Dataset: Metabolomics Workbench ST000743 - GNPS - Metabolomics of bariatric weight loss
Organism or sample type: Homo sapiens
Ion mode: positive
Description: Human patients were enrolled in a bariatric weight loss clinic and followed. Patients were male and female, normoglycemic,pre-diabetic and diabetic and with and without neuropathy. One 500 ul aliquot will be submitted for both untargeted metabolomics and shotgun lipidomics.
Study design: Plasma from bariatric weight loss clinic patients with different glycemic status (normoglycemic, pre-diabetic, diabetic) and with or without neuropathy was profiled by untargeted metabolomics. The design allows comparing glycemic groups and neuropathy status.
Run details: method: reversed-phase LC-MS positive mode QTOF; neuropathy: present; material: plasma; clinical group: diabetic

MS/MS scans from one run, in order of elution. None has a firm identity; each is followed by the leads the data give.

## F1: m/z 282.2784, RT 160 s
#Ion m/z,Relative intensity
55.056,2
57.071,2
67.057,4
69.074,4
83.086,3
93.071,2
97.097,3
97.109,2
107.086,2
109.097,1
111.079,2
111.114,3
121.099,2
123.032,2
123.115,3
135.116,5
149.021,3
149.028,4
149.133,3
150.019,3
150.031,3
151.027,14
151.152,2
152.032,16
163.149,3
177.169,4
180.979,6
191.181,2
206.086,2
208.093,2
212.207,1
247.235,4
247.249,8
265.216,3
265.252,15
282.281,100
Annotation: Tentative composition C18H36NO+.

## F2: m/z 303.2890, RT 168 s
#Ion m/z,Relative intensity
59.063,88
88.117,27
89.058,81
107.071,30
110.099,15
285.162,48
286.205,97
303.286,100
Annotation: Ion formula C18H39O3+; adduct and structure open. This ion alone may not settle the call.

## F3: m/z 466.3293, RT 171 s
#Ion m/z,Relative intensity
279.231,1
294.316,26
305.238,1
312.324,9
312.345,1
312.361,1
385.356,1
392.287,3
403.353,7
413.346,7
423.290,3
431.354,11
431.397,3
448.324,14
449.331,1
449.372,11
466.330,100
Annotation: Ion formula C23H49NO6P+; adduct and structure open. A better scan would help confirm this.

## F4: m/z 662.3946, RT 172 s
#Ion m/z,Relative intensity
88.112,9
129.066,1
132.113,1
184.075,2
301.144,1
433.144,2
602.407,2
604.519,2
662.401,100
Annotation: Small ions: 132.113 C5H14N3O+, 129.066 C5H9N2O2+, 88.112 C5H14N+.

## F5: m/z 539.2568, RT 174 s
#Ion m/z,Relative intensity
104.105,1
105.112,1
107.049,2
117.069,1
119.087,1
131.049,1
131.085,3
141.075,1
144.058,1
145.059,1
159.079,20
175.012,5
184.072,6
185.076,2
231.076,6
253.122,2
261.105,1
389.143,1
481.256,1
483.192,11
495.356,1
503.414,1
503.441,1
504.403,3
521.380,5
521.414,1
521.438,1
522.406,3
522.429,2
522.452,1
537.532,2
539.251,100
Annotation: Precursor loses C4H8 to 483.192. Small ions: 131.085 C10H11+.

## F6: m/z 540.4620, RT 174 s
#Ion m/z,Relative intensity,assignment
107.049,7,C7H7O+
121.070,4,
131.054,3,
131.086,4,C10H11+
144.053,4,
145.102,4,C11H13+
159.079,20,
160.083,8,
175.014,12,
176.017,4,
184.065,10,
225.183,5,C14H25O2+
231.077,4,
237.186,10,C15H25O2+
251.200,6,C16H27O2+
254.127,6,
327.208,4,
343.339,10,
357.306,7,
387.323,9,
445.407,5,
451.398,10,
459.424,16,
469.412,19,
484.188,11,
487.399,7,
487.418,25,
505.422,100,C32H57O4+ (H2O + NH3 lost)
523.298,4,
523.347,4,
523.433,48,C32H59O5+ (NH3 lost)
523.479,6,
538.514,4,
Annotation: Tentative composition C32H62NO5+. A better scan would help confirm this.

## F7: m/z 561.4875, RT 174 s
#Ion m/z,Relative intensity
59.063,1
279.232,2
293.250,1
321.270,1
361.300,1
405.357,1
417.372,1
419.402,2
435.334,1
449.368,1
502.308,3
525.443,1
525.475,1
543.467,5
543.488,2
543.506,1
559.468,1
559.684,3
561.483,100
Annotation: Tentative composition C36H65O4+. The call may need more than this one scan.

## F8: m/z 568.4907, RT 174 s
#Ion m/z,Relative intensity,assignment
155.106,4,
265.219,4,
279.226,5,
301.279,3,
359.307,4,
361.320,3,
417.358,7,C24H49O5+
497.442,22,
515.430,8,
515.454,36,
533.453,100,C34H61O4+ (H2O + NH3 lost)
533.488,9,
551.463,69,C34H63O5+ (NH3 lost)
Annotation: Tentative composition C34H66NO5+.

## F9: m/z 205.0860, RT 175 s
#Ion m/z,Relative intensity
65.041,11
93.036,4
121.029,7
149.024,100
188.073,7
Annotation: Ion formula C12H13O3+; adduct and structure open. A better scan would help confirm this.

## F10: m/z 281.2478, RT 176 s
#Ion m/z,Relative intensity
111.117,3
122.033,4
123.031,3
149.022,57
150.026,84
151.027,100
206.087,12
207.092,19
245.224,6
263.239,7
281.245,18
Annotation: Tentative composition C18H33O2+. This ion alone may not settle the call. Some main peaks are unassigned, so the spectrum may be mixed.

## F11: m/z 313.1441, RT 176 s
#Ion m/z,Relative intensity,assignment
59.064,5,
91.054,70,C7H7+
123.084,3,
135.111,6,
149.023,100,C8H5O3+
149.129,3,
189.165,4,
205.084,38,
225.225,4,
239.068,9,
263.249,12,
269.134,3,
271.945,4,
281.246,6,
313.145,50,C19H21O4+ (precursor)
Annotation: [M+H]+ of C19H20O4; probably Benzyl butyl phthalate, CCCCOC(=O)c1ccccc1C(=O)OCc1ccccc1 or a near isomer. Likely class: Benzene and substituted derivatives. A better scan would help confirm this.
Structure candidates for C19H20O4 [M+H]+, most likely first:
  Benzyl butyl phthalate, CCCCOC(=O)c1ccccc1C(=O)OCc1ccccc1 78%
  other 22%

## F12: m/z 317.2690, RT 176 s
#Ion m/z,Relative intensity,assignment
57.073,7,
59.062,4,
69.070,6,C5H9+
81.070,9,C6H9+
83.084,9,C6H11+
91.055,5,
95.084,7,C7H11+
97.109,4,
109.100,9,
121.099,4,
129.093,4,
133.103,8,
137.094,4,
139.106,8,
141.125,5,
151.148,4,
155.106,7,C9H15O2+
155.142,6,
161.135,6,
165.116,5,
179.135,8,
193.161,8,
216.145,6,
221.220,4,
245.225,29,C18H29+ (H8O4 lost)
253.249,6,
253.270,4,
256.956,7,
256.972,15,
263.235,30,
281.247,100,C18H33O2+ (2 H2O lost)
282.252,33,
299.250,13,
299.264,7,
300.259,11,
317.272,24,C18H37O4+ (precursor)
Annotation: Likely formula C18H36O4 ([M+H]+, ion C18H37O4+).
Structure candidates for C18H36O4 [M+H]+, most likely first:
  9,10-Dihydroxystearic acid, CCCCCCCCC(O)C(O)CCCCCCCC(=O)O 28%
  8,11-dihydroxyoctadecanoic acid, CCCCCCCC(O)CCC(O)CCCCCCC(=O)O 8%
  12,18-dihydroxyoctadecanoate, O=C(O)CCCCCCCCCCC(O)CCCCCCO 5%
  15,16-Dihydroxyoctadecanoic acid, CCC(O)C(O)CCCCCCCCCCCCCC(=O)O 5%
  7,8-dihydroxy stearic acid, CCCCCCCCCCC(O)C(O)CCCCCC(=O)O 4%
  other 50%

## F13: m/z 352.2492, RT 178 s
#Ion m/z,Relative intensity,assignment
59.064,7,
74.097,100,C4H12N+
133.072,8,
279.095,7,
335.247,6,
335.311,4,
Annotation: Ion formula C20H34NO4+; adduct and structure open. A better scan would help confirm this.

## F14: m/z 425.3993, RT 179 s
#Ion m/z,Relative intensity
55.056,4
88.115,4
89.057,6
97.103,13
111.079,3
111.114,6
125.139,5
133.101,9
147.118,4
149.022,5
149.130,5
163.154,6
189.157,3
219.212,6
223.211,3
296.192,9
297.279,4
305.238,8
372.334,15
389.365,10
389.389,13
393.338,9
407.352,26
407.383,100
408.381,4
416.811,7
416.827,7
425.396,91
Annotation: Tentative composition C27H53O3+. This ion alone may not settle the call.

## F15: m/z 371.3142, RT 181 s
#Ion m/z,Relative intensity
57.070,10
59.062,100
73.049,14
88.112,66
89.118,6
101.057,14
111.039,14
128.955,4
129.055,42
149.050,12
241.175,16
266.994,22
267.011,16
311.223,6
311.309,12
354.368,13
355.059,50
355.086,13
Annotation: Ion formula C22H43O4+; adduct and structure open. A better scan would help confirm this.

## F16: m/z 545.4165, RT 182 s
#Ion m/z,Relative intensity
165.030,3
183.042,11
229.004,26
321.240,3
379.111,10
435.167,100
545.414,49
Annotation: Tentative composition C32H58NaO5+. This ion alone may not settle the call. Some main peaks are unassigned, so the spectrum may be mixed.
